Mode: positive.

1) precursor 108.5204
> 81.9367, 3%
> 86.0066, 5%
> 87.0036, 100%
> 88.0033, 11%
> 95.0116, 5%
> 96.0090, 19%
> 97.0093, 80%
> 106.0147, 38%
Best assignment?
Reads as inorganic or metal-containing ion. A better scan would help confirm this. (p = 0.76). Elutes at 865 s.

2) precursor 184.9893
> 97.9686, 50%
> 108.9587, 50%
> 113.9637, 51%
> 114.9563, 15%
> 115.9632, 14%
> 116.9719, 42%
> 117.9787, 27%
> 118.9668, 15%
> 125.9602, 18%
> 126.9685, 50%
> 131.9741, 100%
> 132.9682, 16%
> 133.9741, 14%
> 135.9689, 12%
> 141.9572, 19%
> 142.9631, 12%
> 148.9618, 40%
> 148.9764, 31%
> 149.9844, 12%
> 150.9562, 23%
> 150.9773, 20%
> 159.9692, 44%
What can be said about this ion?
Reads as inorganic or metal-containing ion. (p = 0.80). Elutes at 866 s.

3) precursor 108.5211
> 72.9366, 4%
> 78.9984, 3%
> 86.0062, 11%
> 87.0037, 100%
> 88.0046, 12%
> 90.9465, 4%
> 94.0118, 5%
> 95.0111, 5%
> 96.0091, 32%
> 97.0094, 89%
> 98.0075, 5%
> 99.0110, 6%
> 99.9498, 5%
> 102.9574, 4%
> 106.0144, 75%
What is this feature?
Reads as inorganic or metal-containing ion. A better scan would help confirm this. (p = 0.71). Elutes at 868 s.

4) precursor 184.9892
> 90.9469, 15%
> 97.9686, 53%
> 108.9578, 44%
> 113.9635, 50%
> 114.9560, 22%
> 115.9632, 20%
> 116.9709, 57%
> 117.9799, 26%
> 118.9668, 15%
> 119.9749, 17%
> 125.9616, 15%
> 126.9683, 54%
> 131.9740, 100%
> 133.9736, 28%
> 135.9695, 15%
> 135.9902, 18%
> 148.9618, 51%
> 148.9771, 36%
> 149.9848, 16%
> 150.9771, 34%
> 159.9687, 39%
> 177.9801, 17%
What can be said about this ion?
Reads as inorganic or metal-containing ion. (p = 0.80). Elutes at 869 s.

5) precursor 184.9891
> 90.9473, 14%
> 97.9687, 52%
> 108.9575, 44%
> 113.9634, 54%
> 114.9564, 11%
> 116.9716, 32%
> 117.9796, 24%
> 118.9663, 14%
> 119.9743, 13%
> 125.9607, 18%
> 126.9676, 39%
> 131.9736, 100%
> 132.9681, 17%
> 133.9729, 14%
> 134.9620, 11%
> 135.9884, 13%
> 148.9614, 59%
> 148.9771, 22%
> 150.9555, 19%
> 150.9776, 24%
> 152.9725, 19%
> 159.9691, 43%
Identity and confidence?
Reads as inorganic or metal-containing ion. (p = 0.80). Elutes at 870 s.

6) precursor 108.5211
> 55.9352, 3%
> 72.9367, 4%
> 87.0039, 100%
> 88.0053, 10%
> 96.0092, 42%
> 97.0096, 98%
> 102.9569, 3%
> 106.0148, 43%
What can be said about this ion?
Reads as inorganic or metal-containing ion. A better scan would help confirm this. (p = 0.78). Elutes at 872 s.

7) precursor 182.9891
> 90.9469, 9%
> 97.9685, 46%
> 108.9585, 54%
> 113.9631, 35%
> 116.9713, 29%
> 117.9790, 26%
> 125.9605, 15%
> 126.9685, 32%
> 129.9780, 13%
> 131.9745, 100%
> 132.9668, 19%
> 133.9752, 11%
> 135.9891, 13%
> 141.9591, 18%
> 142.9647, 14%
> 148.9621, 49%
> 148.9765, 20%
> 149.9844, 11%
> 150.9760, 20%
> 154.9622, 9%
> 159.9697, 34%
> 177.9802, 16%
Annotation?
Reads as inorganic or metal-containing ion. (p = 0.80). Elutes at 879 s.

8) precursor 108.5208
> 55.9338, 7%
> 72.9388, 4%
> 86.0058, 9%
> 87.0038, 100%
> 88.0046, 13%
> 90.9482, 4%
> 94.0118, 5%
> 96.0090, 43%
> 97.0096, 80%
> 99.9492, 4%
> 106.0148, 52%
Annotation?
Reads as inorganic or metal-containing ion. A better scan would help confirm this. (p = 0.63). Elutes at 880 s.

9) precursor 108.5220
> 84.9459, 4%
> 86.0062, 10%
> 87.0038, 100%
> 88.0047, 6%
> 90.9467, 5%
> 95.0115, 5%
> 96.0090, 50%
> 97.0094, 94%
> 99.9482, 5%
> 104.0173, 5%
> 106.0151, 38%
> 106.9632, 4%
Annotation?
Reads as inorganic or metal-containing ion. A better scan would help confirm this. (p = 0.73). Elutes at 882 s.

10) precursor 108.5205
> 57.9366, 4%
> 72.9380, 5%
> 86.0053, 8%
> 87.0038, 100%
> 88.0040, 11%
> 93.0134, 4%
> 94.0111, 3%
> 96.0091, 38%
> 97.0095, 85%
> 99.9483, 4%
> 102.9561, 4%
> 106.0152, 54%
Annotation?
Reads as inorganic or metal-containing ion. A better scan would help confirm this. (p = 0.77). Elutes at 889 s.

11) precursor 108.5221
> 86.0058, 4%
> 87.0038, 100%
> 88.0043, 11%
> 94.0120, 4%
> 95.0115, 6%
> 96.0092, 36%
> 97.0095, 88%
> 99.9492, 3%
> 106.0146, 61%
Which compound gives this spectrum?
Reads as inorganic or metal-containing ion. A better scan would help confirm this. (p = 0.76). Elutes at 891 s.

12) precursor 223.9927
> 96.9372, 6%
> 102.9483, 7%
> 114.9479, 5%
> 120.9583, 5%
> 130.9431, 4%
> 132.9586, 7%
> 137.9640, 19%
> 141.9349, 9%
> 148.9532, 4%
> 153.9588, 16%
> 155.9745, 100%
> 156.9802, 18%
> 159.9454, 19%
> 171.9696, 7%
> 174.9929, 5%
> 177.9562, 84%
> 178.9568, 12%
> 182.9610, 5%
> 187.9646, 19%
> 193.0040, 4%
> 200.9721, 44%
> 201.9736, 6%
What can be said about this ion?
Reads as inorganic or metal-containing ion. (p = 0.80). Elutes at 909 s.

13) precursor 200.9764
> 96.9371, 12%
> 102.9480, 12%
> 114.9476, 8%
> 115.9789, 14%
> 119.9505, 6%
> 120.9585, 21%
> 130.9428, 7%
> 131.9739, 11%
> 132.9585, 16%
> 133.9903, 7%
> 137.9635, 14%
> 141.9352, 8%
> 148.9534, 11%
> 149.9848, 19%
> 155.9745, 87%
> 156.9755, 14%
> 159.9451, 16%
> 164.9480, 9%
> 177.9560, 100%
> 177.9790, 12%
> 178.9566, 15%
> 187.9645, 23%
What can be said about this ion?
Reads as inorganic or metal-containing ion. (p = 0.80). Elutes at 910 s.

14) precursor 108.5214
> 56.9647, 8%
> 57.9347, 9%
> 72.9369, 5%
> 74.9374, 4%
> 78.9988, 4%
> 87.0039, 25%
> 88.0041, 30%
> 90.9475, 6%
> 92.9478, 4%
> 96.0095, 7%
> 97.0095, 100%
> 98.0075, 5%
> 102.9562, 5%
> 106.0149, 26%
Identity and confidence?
Reads as inorganic or metal-containing ion. A better scan would help confirm this. (p = 0.74). Elutes at 926 s.

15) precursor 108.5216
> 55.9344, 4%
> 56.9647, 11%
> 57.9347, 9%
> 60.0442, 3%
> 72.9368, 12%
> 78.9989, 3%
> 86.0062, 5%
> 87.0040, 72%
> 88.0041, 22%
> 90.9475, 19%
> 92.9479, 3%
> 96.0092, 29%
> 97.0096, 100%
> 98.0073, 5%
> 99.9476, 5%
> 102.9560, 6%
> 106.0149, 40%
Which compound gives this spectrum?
Reads as inorganic or metal-containing ion. A better scan would help confirm this. (p = 0.75). Elutes at 932 s.

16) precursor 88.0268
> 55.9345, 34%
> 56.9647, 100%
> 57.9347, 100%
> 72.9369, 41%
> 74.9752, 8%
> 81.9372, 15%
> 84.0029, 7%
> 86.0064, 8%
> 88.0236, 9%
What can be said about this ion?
Reads as inorganic or metal-containing ion. (p = 0.80). Elutes at 933 s.

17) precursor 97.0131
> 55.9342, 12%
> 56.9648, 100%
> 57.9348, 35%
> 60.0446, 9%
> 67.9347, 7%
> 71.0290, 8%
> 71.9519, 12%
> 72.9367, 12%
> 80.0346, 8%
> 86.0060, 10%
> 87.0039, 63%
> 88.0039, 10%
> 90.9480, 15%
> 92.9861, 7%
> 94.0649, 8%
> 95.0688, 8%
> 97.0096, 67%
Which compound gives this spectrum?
Reads as inorganic or metal-containing ion. A better scan would help confirm this. (p = 0.72). Elutes at 935 s.

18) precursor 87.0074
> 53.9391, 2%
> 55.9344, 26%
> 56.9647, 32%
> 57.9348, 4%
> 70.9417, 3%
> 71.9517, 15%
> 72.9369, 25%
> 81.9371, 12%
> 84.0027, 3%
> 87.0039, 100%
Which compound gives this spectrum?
Reads as inorganic or metal-containing ion. (p = 0.80). Elutes at 938 s.

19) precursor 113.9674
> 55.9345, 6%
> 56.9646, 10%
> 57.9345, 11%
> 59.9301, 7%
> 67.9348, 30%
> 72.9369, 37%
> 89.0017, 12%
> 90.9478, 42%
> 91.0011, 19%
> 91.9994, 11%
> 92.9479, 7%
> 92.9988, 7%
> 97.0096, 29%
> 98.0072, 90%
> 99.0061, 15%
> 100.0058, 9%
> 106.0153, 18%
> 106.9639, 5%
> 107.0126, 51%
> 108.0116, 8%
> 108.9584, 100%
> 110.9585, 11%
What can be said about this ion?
Reads as inorganic or metal-containing ion. A better scan would help confirm this. (p = 0.75). Elutes at 940 s.

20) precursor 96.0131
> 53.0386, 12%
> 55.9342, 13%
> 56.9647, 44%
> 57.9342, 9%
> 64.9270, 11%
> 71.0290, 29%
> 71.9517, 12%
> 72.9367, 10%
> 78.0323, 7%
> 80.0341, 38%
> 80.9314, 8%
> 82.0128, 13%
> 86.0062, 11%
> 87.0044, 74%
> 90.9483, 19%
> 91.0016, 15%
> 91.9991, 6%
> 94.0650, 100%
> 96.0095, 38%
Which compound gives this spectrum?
Reads as inorganic or metal-containing ion. A better scan would help confirm this. (p = 0.75). Elutes at 941 s.

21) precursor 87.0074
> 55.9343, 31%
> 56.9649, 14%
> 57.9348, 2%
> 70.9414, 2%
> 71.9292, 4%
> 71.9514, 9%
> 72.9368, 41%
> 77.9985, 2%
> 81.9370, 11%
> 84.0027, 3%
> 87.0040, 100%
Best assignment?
Reads as inorganic or metal-containing ion. (p = 0.80). Elutes at 943 s.

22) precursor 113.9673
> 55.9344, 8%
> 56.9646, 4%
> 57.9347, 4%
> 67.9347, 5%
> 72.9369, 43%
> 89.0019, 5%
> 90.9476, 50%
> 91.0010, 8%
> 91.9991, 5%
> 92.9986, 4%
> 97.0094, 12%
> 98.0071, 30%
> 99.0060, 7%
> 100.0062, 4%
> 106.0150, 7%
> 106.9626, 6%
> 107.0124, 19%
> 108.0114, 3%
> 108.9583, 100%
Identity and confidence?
Reads as inorganic or metal-containing ion. A better scan would help confirm this. (p = 0.76). Elutes at 944 s.

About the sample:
Organism or sample type: Psiadia dentata
Study design: Leaves of the endemic Reunion Island plant Psiadia dentata were extracted with ethyl acetate and fractionated into isohexane and methanolic fractions. Fractions were profiled by UHPLC-QTOF MS/MS for molecular networking and dereplication of flavonoids, coumarins and diterpenoids.
Method: MS/MS collision energy 20 eV, positive mode
Material: leaves
Project: LC-MS/MS analysis of Psiadia dentata from Reunion Island
